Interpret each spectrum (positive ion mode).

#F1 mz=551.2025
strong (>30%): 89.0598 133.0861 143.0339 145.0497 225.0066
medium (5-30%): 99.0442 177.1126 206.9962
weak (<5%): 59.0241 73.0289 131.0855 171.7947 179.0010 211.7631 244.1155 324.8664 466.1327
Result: Ion C20H39O15S+, likely [M+H]+ of C20H38O15S; structure open. (p = 0.71). Observed at 146 s.
Annotated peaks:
  73.0289: C3H5O2+
  89.0598: C4H9O2+
  99.0442: C5H7O2+
  131.0855: C10H11+
  143.0339: C6H7O4+
  145.0497: C6H9O4+
  206.9962: C6H7O6S+
  225.0066: C6H9O7S+
Possible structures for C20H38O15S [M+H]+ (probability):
  O=C(O)CC(C(=O)OCCOCCOCCOCCOCCOCCOCCOCCO)S(=O)(=O)O (in silico) (10%)
  O=C(CC(C(=O)O)S(=O)(=O)O)OCCOCCOCCOCCOCCOCCOCCOCCO (in silico) (8%)
  other (82%)

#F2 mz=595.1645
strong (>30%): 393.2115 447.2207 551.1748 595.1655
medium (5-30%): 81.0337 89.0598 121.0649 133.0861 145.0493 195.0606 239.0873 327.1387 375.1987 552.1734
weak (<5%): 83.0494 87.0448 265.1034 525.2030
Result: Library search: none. No formula scored well. Precursor loses CO2 to 551.1748. Low-mass fragments fit 121.0649 C8H9O+, 89.0598 C4H9O2+, 81.0337 C5H5O+. Possible markers: 89.0598 (polyethylene glycol unit). Observed at 146 s.

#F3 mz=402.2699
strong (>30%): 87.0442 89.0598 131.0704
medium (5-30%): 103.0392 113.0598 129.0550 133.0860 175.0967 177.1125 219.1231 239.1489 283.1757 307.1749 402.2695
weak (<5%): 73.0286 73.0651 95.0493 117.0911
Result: Ion C17H40NO9+, likely [M+NH4]+ of C17H36O9; structure open. Class: Organooxygen compounds. (p = 0.83). Observed at 142 s.
Annotated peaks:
  73.0286: C3H5O2+
  73.0651: C4H9O+
  87.0442: C4H7O2+
  89.0598: C4H9O2+
  103.0392: C4H7O3+
  113.0598: C6H9O2+
  129.0550: C6H9O3+
  131.0704: C6H11O3+
  175.0967: C8H15O4+
  219.1231: C10H19O5+
  239.1489: C10H23O6+
  283.1757: C12H27O7+
  307.1749: C14H27O7+ loss of C3H13NO2
  402.2695: C17H40NO9+ precursor
Possible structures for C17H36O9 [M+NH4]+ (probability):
  COCCOCCOCCOCCOCCOCCOCCOCCO (28%)
  other (72%)

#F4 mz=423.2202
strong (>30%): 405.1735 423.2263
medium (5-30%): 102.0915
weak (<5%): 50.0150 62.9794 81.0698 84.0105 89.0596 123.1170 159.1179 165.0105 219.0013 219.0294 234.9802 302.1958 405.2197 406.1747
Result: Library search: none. No formula scored well. Low-mass fragments fit 123.1170 C9H15+, 102.0915 C5H12NO+, 89.0596 C4H9O2+, 81.0698 C6H9+. Observed at 142 s.

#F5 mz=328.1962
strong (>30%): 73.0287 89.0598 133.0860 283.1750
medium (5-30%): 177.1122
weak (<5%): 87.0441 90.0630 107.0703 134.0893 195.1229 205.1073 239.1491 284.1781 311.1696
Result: [M+NH4]+ of C13H26O8, probably O=COCCOCCOCCOCCOCCOCCO. Class: Carboxylic acids and derivatives. (p = 0.75). Observed at 145 s.
Annotated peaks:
  73.0287: C3H5O2+
  89.0598: C4H9O2+ (*CCOCCO)
  283.1750: C12H27O7+ loss of CH3NO
Possible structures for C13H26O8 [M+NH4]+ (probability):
  O=COCCOCCOCCOCCOCCOCCO (75%)
  other (25%)

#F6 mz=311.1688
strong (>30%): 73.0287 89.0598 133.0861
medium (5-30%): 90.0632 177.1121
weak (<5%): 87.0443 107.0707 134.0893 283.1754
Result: [M+H]+ of C13H26O8, probably O=COCCOCCOCCOCCOCCOCCO. Class: Carboxylic acids and derivatives. (p = 0.71). Observed at 147 s.
Annotated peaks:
  73.0287: C3H5O2+
  89.0598: C4H9O2+ (*CCOCCO)
  283.1754: C12H27O7+ loss of CO
Possible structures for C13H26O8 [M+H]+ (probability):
  O=COCCOCCOCCOCCOCCOCCO (71%)
  O=C(O)CCOCCOCCOCCOCCOCCO (3%)
  other (26%)

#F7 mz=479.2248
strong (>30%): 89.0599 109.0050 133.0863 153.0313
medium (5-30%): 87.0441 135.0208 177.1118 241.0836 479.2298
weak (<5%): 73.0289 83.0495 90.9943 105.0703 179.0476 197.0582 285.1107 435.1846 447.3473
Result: Ion C18H40O12P+, likely [M+H]+ of C18H39O12P; structure open. Class: Organic phosphonic acids and derivatives. (p = 0.89). Observed at 140 s.
Annotated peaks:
  87.0441: C4H7O2+
  89.0599: C4H9O2+
  109.0050: C2H6O3P+
  135.0208: C4H8O3P+
  153.0313: C4H10O4P+
  241.0836: C8H18O6P+
  285.1107: C10H22O7P+
  479.2298: C18H40O12P+ precursor
Possible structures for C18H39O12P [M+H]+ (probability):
  O=P(O)(O)CCOCCOCCOCCOCCOCCOCCOCCOCCO (in silico) (16%)
  tris[2-[2-(2-hydroxyethoxy)ethoxy]ethyl] phosphite, OCCOCCOCCOP(OCCOCCOCCO)OCCOCCOCCO (10%)
  other (74%)

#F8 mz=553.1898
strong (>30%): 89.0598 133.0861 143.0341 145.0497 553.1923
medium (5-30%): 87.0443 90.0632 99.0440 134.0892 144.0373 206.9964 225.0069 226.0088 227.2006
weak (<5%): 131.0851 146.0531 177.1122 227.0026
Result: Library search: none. No formula scored well. Low-mass fragments fit 145.0497 C6H9O4+, 143.0341 C6H7O4+, 99.0440 C5H7O2+, 89.0598 C4H9O2+, 87.0443 C4H7O2+. Possible markers: 89.0598 (polyethylene glycol unit). Observed at 145 s.

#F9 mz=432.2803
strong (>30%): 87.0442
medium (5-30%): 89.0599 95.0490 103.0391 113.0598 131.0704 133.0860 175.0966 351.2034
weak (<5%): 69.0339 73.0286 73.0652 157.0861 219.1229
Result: [M+NH4]+ of C18H38O10, probably Nonaethylene glycol, OCCOCCOCCOCCOCCOCCOCCOCCOCCO. Class: Organooxygen compounds. (p = 0.79). Observed at 142 s.
Annotated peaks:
  73.0286: C3H5O2+
  87.0442: C4H7O2+
  89.0599: C4H9O2+ (*CCOCCO)
  95.0490: C6H7O+
  103.0391: C4H7O3+
  113.0598: C6H9O2+
  131.0704: C6H11O3+
  175.0966: C8H15O4+
Possible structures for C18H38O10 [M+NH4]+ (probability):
  Nonaethylene glycol, OCCOCCOCCOCCOCCOCCOCCOCCOCCO (79%)
  other (21%)

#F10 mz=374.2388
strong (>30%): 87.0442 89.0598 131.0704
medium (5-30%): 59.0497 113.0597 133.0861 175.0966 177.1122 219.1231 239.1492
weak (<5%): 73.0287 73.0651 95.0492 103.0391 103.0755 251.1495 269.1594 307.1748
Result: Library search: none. No formula scored well. Low-mass fragments fit 131.0704 C6H11O3+, 113.0597 C6H9O2+, 89.0598 C4H9O2+, 87.0442 C4H7O2+, 59.0497 C3H7O+. Possible markers: 89.0598 (polyethylene glycol unit). Observed at 143 s.

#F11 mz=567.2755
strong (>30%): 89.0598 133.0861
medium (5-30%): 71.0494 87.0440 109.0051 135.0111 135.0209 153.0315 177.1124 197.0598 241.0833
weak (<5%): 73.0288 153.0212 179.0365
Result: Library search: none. No formula scored well. Low-mass fragments fit 89.0598 C4H9O2+, 87.0440 C4H7O2+, 71.0494 C4H7O+. Possible markers: 89.0598 (polyethylene glycol unit). Observed at 147 s.

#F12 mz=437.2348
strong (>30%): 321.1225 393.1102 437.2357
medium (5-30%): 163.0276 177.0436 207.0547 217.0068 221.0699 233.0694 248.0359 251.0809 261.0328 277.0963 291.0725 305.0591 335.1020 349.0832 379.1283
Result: Best ion formula, uncertain: C18H38NaO10+. This ion alone may not settle the call. Observed at 147 s.

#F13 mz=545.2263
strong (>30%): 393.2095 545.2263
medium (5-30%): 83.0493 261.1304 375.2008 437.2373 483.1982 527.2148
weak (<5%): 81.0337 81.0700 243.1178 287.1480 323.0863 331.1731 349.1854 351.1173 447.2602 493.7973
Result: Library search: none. No formula scored well. Low-mass fragments fit 83.0493 C5H7O+, 81.0700 C6H9+, 81.0337 C5H5O+. Observed at 140 s.

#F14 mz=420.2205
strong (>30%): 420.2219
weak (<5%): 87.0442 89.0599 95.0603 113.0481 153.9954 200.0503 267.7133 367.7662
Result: Composition C17H35NNaO9+; not identified further. This ion alone may not settle the call. Observed at 142 s.

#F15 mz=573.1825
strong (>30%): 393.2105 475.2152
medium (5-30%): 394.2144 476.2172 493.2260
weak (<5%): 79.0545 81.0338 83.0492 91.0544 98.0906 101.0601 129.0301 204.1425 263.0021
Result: Best ion formula, uncertain: C20H38NaO15S+. (p = 0.61). Observed at 146 s.
Annotated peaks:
  83.0492: C5H7O+
  393.2105: C16H34NaO9+
  475.2152: C20H36NaO11+ loss of H2O4S
  493.2260: C20H38NaO12+ loss of SO3
Possible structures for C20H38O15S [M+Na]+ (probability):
  O=C(CCC(=O)OS(=O)(=O)O)OCCOCCOCCOCCOCCOCCOCCOCCO (in silico) (8%)
  O=C(O)CCC(=O)OCCOCCOCCOCCOCCOCCOCCOCCOS(=O)(=O)O (in silico) (6%)
  other (86%)

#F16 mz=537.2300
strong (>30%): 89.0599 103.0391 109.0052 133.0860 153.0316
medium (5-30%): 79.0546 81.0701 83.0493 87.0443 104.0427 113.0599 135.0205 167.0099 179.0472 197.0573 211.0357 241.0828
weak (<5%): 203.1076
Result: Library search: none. No formula scored well. Low-mass fragments fit 113.0599 C6H9O2+, 103.0391 C4H7O3+, 89.0599 C4H9O2+, 87.0443 C4H7O2+, 83.0493 C5H7O+, 81.0701 C6H9+, 79.0546 C6H7+. Possible markers: 89.0599 (polyethylene glycol unit). Observed at 140 s.

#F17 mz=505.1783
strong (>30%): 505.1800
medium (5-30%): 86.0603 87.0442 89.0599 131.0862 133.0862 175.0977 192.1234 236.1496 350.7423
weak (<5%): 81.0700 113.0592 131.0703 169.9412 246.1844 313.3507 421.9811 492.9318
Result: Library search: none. No formula scored well. Low-mass fragments fit 131.0862 C10H11+, 131.0703 C6H11O3+, 89.0599 C4H9O2+, 87.0442 C4H7O2+, 86.0603 C4H8NO+, 81.0700 C6H9+. Possible markers: 89.0599 (polyethylene glycol unit). Observed at 141 s.

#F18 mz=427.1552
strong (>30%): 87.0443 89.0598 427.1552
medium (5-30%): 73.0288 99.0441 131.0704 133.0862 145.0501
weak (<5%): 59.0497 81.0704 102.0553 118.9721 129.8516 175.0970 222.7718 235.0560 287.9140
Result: Ion C16H23N6O8+, likely [M+H]+ of C16H22N6O8; structure open. This scan alone may not settle the call. (p = 0.73). Observed at 143 s.
Annotated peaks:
  59.0497: C3H7O+
  73.0288: C3H5O2+
  81.0704: C6H9+
  87.0443: C4H7O2+
  89.0598: C4H9O2+
  99.0441: C5H7O2+
  102.0553: C4H8NO2+
  131.0704: C6H11O3+
  175.0970: C8H15O4+
  235.0560: C7H11N2O7+
  427.1552: C16H23N6O8+ precursor
Possible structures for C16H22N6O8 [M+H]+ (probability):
  CC(O)C(NC(=O)N(C)c1ncnc2c1ncn2C1OC(CO)C(O)C1O)C(=O)O (47%)
  CN(C(=O)NC1OCC(O)C1O)c1ncnc2c1ncn2C1OC(CO)C(O)C1O (3%)
  other (50%)

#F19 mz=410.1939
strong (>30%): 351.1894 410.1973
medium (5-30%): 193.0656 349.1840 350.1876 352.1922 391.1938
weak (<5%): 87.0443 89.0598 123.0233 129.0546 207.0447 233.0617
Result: Best ion formula, uncertain: C17H33NO8P+. This ion alone may not settle the call. Observed at 150 s.

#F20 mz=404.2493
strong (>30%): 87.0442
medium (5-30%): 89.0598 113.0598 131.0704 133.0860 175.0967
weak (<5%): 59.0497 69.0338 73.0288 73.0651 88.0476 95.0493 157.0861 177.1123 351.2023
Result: Best ion formula, uncertain: C16H38NO10+. This ion alone may not settle the call. (p = 0.69). Observed at 140 s.
Annotated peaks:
  73.0288: C3H5O2+
  87.0442: C4H7O2+
  89.0598: C4H9O2+
  113.0598: C6H9O2+
  131.0704: C6H11O3+
  175.0967: C8H15O4+

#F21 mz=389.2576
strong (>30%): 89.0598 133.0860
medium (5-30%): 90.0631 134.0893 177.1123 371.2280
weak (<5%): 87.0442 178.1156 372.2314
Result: [M+NH4]+ of C16H34O9, probably Octaethylene glycol, OCCOCCOCCOCCOCCOCCOCCOCCO. Class: Organooxygen compounds. The selected precursor is its M+1 isotope peak. (p = 0.85). Observed at 148 s.

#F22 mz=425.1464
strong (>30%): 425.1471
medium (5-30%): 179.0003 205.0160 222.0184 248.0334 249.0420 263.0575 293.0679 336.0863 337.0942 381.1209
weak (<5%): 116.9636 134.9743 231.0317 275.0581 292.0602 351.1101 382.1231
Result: Reads as iron adduct ion (FeC17H32NO6Na+). (p = 0.68). Observed at 148 s.

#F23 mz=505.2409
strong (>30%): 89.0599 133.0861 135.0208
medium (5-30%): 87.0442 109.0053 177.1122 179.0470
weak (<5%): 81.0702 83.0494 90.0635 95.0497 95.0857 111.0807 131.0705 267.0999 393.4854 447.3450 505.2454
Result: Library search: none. Tentative formulas, best first: C20H42O12P+ (88% of fragment height); C25H38NaO9+ (88% of fragment height). Low-mass fragments fit 89.0599 C4H9O2+, 87.0442 C4H7O2+. Possible markers: 89.0599 (polyethylene glycol unit). Observed at 150 s.

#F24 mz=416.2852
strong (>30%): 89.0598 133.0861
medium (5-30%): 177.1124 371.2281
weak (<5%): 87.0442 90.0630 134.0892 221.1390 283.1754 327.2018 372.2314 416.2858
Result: Ion C18H42NO9+, likely [M+NH4]+ of C18H38O9; structure open. Class: Organooxygen compounds. (p = 0.84). Observed at 148 s.
Annotated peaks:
  89.0598: C4H9O2+
  371.2281: C16H35O9+ loss of C2H7N
  416.2858: C18H42NO9+ precursor
Possible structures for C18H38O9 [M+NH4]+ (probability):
  3,6,9,12,15,18,21,24-octaoxahexacosan-1-ol, CCOCCOCCOCCOCCOCCOCCOCCOCCO (41%)
  other (59%)

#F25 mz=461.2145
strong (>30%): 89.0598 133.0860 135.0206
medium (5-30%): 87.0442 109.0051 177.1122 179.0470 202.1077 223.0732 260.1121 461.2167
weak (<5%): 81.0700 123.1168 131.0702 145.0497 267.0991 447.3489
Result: Best ion formula, uncertain: C18H38O11P+. This ion alone may not settle the call. (p = 0.87). Observed at 141 s.
Annotated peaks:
  87.0442: C4H7O2+
  89.0598: C4H9O2+
  109.0051: C2H6O3P+
  135.0206: C4H8O3P+
  179.0470: C6H12O4P+
  223.0732: C8H16O5P+
  461.2167: C18H38O11P+ precursor

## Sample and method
Acquired on: Q Exactive
Run type: blank
Method: C18 RP-UHPLC Q Exactive positive
Dataset: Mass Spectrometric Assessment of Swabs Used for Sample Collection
